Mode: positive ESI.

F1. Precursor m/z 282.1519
67.055/12 C5H7+|69.070/4|81.070/14 C6H9+|95.086/6 C7H11+ loss of C8H13NO2S|114.001/6 C4H4NOS+ loss of C11H20O|123.117/42 C9H15+ loss of C6H9NO2S|140.016/7 C6H6NOS+ loss of C9H18O|142.032/12 C6H8NOS+ loss of C9H16O|154.032/5 C7H8NOS+ loss of C8H16O|166.032/26 C8H8NOS+ loss of C7H16O|180.048/3|208.079/7 C11H14NOS+ loss of C4H10O|264.142/100 C15H22NOS+ loss of H2O|282.152/39 C15H24NO2S+ precursor
Annotation?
Likely formula C15H23NO2S ([M+H]+, ion C15H24NO2S+). Confidence 0.80. Retention time: 7.0 min.

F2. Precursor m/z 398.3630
57.070/9 C4H9+|69.070/10 C5H9+|71.086/11 C5H11+|81.070/10 C6H9+|83.086/12 C6H11+|95.086/10 C7H11+|97.101/12 C7H13+|98.096/11 C6H12N+|116.107/100 C6H14NO+|135.117/10 C10H15+|247.242/10|265.253/29 C18H33O+ loss of C6H15NO2|282.279/74 C18H36NO+ loss of C6H12O2|380.352/58 C24H46NO2+ loss of H2O
Annotation?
A weak lead: Cer 24:1;O2, C24H47NO3, [M+H]+. Confidence 0.51. Retention time: 7.6 min.

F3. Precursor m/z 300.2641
57.070/7 C4H9+|62.060/100 C2H8NO+|71.086/6 C5H11+|81.070/2|83.086/2|85.101/4|95.086/4|282.279/3|283.263/11
Which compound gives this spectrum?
Tentative composition C16H34N3O2+. This spectrum alone may not be enough to confirm it. Confidence 0.67. Retention time: 7.3 min.

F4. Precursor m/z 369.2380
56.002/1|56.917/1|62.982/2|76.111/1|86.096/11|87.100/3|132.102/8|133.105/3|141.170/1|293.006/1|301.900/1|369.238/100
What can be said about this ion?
By mass alone: 132.102 C6H14NO2+, 86.096 C5H12N+. Retention time: 7.7 min.

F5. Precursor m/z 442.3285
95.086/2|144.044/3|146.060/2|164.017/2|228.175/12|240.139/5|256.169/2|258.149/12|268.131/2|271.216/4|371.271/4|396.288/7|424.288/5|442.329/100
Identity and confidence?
Mass differences fit C2H6O to 396.288. By mass alone: 95.086 C7H11+. Retention time: 6.9 min.

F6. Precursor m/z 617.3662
99.120/4|158.158/4|171.863/4|221.115/97 C11H18NaO3+|294.909/4|419.241/62 C22H36NaO6+ loss of C11H18O3|617.365/100 C33H54NaO9+ precursor
What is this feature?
Tentative composition C33H54NaO9+. Confidence 0.72. Retention time: 8.4 min.

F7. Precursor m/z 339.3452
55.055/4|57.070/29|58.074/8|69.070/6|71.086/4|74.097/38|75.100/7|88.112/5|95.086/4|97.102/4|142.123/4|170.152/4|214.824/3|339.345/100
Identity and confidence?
Tentative composition C22H44NO+. What was isolated is the M+1 isotope of that ion. Confidence 0.77. Retention time: 8.7 min.

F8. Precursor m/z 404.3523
55.971/3|57.070/4|68.088/3|71.082/3|121.065/100 C8H9O+|137.938/5|138.091/32 C8H12NO+|205.180/4|374.094/4
What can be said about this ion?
Likely formula C26H45NO2 ([M+H]+, ion C26H46NO2+). Confidence 0.75. Retention time: 8.6 min.

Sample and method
Source given for the study: environmental samples
Mass spectrometer: Q Exactive
Preparation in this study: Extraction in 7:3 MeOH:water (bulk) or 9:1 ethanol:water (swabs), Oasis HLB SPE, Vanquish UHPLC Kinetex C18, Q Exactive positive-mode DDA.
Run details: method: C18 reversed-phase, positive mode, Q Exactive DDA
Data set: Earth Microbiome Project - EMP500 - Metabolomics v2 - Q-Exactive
